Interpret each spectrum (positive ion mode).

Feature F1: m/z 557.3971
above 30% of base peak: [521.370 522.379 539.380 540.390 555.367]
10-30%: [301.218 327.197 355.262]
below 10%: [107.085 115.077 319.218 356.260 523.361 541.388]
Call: Best ion formula, uncertain: C33H53N2O5+. (p = 0.56). Retention time: 1089 s.
Fragment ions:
  539.380 C33H51N2O4+
  521.370 C33H49N2O3+
  356.260 C23H34NO2+
  355.262 C24H35O2+
  327.197 C21H27O3+
  319.218 C15H31N2O5+
  301.218 C20H29O2+
  115.077 C6H11O2+
  107.085 C8H11+

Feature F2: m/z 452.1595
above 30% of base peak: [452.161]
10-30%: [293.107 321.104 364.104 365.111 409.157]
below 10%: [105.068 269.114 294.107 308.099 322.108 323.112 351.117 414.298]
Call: Mass differences fit C5H7NO3 to 323.112. Retention time: 1115 s.

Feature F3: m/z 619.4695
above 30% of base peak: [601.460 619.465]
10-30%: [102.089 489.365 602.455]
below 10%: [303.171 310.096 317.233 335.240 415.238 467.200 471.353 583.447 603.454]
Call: Mass differences fit H2O to 601.460, 2 H2O to 583.447. Retention time: 1114 s.

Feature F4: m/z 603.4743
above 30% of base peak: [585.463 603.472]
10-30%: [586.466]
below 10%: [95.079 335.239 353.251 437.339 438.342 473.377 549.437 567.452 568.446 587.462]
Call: Mass differences fit H2O to 585.463, 2 H2O to 567.452. Retention time: 1096 s.

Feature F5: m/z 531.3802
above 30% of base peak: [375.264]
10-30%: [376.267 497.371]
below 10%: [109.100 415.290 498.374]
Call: Formula candidates: C31H51N2O5+ (100% of fragment height). Retention time: 1048 s.

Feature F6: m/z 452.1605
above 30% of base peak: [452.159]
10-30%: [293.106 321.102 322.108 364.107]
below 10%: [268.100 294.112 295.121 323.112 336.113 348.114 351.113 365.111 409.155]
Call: C27H22N3O4+; most likely C27H21N3O4 as [M+H]+. No structure assigned. Likely class: Indoles and derivatives. (p = 0.81). Retention time: 1069 s.
Fragment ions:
  452.159 C27H22N3O4+ (precursor)
  409.155 C26H21N2O3+
  364.107 C23H14N3O2+
  351.113 C23H15N2O2+
  348.114 C23H14N3O+
  336.113 C22H14N3O+
  321.102 C22H13N2O+
  295.121 C21H15N2+
  293.106 C21H13N2+

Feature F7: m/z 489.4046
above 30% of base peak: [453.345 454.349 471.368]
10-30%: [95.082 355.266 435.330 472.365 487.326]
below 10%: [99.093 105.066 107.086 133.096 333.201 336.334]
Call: Small ions: 107.086 C8H11+, 99.093 C5H11N2+. Retention time: 1063 s.

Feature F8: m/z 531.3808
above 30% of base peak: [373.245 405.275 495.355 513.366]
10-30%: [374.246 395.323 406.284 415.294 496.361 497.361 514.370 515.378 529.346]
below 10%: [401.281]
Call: Best ion formula, uncertain: C31H51N2O5+. (p = 0.53). Retention time: 1103 s.
Fragment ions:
  513.366 C31H49N2O4+
  495.355 C31H47N2O3+
  395.323 C23H43N2O3+
  373.245 C22H33N2O3+

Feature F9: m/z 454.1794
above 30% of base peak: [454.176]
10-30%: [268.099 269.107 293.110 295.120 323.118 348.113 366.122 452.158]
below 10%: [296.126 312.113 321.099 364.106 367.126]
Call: Best ion formula, uncertain: C27H24N3O4+. (p = 0.58). Retention time: 1087 s.
Candidates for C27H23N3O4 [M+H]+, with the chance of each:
  0.38 COC1C(O)CC2OC1(C)n1c3ccccc3c3c4c(c5c6ccccc6n2c5c31)C(O)=NC4
  0.05 COC1(CO)CC2OC1(C)n1c3ccccc3c3c4c(c5c6ccccc6n2c5c31)C(=O)NC4
  0.57 none of these
Fragment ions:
  454.176 C27H24N3O4+ (precursor)
  366.122 C23H16N3O2+
  364.106 C23H14N3O2+
  348.113 C23H14N3O+
  323.118 C22H15N2O+
  321.099 C22H13N2O+
  312.113 C20H14N3O+
  295.120 C21H15N2+
  269.107 C19H13N2+

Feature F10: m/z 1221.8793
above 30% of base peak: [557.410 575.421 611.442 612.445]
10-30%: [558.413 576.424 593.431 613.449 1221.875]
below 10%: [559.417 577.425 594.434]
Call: Best ion formula, uncertain: C74H117N4O10+. Another ion of the same compound would help confirm this. Some main peaks are unassigned, so the spectrum may be mixed. Retention time: 1066 s.

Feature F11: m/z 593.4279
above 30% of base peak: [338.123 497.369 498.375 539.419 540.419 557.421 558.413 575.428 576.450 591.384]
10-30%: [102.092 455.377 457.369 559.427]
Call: Best ion formula, uncertain: C37H57N2O4+. Another ion of the same compound would help confirm this. Retention time: 1054 s.

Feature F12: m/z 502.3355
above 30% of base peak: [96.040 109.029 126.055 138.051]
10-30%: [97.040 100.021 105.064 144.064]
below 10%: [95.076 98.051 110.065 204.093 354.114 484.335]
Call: Small ions: 105.064 C3H9N2O2+, 97.040 C4H5N2O+. Retention time: 1049 s.

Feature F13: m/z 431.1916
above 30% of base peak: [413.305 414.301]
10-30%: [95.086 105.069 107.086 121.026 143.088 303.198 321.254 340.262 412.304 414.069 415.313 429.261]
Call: Mass differences fit C12H20O10 to 107.086. Small ions: 107.086 C8H11+, 95.086 C7H11+. Retention time: 1051 s.

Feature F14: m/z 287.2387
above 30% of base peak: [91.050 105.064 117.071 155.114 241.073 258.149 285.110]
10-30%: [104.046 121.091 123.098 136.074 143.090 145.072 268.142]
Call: Small ions: 105.064 C3H9N2O2+. Retention time: 1043 s.

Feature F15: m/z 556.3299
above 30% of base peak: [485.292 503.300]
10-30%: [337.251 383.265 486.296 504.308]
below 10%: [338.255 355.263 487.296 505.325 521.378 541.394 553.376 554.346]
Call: Formula candidates: C32H46NO7+ (74% of fragment height); C29H50NO7S+ (78% of fragment height). Retention time: 1060 s.

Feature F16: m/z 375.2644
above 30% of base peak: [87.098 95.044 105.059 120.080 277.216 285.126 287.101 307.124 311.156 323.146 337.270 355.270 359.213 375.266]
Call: Unassigned. Retention time: 1076 s.

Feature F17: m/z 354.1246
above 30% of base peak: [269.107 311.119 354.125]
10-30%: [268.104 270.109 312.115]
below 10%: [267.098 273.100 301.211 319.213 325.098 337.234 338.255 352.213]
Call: Mass differences fit C2H2O to 312.115, HNCO to 311.119. Retention time: 1115 s.

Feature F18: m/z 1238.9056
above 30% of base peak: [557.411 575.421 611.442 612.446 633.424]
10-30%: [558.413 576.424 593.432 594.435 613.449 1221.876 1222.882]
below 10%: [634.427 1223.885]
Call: Best ion formula, uncertain: C74H120N5O10+. Another ion of the same compound would help confirm this. Some main peaks are unassigned, so the spectrum may be mixed. Retention time: 1066 s.

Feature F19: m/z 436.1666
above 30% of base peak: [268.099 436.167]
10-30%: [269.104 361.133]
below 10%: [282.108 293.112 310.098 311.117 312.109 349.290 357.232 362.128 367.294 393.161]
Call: Mass differences fit HNCO to 393.161, C2H5NO2 to 361.133. Retention time: 1093 s.

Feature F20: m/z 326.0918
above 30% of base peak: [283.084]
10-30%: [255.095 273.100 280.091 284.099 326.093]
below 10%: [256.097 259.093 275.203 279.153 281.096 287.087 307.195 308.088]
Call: Best ion formula, uncertain: C20H12N3O2+. (p = 0.61). Retention time: 1052 s.
Candidates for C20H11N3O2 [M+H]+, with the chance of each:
  0.22 arcyriaflavin a, O=C1N=C(O)c2c1c1c3ccccc3[nH]c1c1[nH]c3ccccc3c21
  0.78 none of these
Fragment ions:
  326.093 C20H12N3O2+ (precursor)
  283.084 C19H11N2O+

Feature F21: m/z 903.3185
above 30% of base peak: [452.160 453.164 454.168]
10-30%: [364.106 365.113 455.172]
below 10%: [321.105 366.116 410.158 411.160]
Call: Best ion formula, uncertain: C54H43N6O8+. Another ion of the same compound would help confirm this. (p = 0.66). Retention time: 1072 s.

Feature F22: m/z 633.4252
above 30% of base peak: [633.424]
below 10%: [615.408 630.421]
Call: C37H58N2NaO5+; most likely C37H58N2O5 as [M+Na]+. No structure assigned. Another ion of the same compound would help confirm this. (p = 0.85). Retention time: 1067 s.
Fragment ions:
  633.424 C37H58N2NaO5+ (precursor)
  615.408 C37H56N2NaO4+

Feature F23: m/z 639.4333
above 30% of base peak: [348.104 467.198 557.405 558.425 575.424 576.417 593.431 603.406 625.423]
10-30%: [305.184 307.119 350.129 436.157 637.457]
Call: Formula candidates: C38H59N2O6+ (75% of fragment height). Mass differences fit 2 H2O to 603.406. Retention time: 1091 s.

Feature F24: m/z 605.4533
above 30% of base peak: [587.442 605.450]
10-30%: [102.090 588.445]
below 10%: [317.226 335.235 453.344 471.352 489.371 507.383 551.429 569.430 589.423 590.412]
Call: Formula candidates: C35H61N2O6+ (84% of fragment height). The first would be C35H60N2O6 as [M+H]+. Assuming C35H61N2O6+: main product ions: 589.423 C34H57N2O6+, 587.442 C35H59N2O5+, 569.430 C35H57N2O4+, 551.429 C33H59O6+, 507.383 C34H51O3+, 471.352 C29H47N2O3+, 335.235 C19H31N2O3+, 317.226 C24H29+, 102.090 C5H12NO+. Mass differences fit H2O to 587.442. Retention time: 1050 s.

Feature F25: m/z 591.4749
above 30% of base peak: [537.440 538.442 555.451 556.453 573.458 591.468]
10-30%: [337.253 539.437 557.443 574.463]
below 10%: [107.086 295.238 439.369 575.444]
Call: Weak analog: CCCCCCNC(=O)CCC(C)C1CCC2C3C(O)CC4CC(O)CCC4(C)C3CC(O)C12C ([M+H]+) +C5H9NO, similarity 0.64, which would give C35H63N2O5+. Formula candidates: C35H63N2O5+ (90% of fragment height). Mass differences fit H2O to 573.458, 2 H2O to 555.451, 3 H2O to 537.440. Small ions: 107.086 C8H11+. Retention time: 1104 s.

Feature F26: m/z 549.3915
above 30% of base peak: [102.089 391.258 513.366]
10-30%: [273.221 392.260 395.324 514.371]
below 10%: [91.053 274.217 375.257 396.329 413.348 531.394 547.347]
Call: Formula candidates: C31H53N2O6+ (88% of fragment height). Mass differences fit 2 H2O to 513.366. Retention time: 1049 s.

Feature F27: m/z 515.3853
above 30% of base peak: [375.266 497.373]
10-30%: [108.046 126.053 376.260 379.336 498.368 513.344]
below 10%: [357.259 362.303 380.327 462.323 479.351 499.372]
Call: Formula candidates: C28H55N2O4S+ (68% of fragment height). Mass differences fit H2O to 497.373. Retention time: 1037 s.

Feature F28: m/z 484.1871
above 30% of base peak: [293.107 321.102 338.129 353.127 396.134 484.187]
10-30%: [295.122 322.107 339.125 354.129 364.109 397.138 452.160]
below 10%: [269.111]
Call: Mass differences fit CH4O to 452.160, C6H10O4 to 338.129. Retention time: 1053 s.

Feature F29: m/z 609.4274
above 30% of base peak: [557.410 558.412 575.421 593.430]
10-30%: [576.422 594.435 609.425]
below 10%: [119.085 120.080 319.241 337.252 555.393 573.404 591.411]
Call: C37H57N2O5+; most likely C37H56N2O5 as [M+H]+. No structure assigned. Retention time: 1075 s.

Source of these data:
Source: Streptomyces fradiae
Instrument: micrOTOF-Q II
This injection: extract: ethyl acetate; material: bacterial culture extract; method: C18 reverse phase, ESI positive, micrOTOF-Q II; insecticidal activity class: A; medium: A1 liquid medium
Project: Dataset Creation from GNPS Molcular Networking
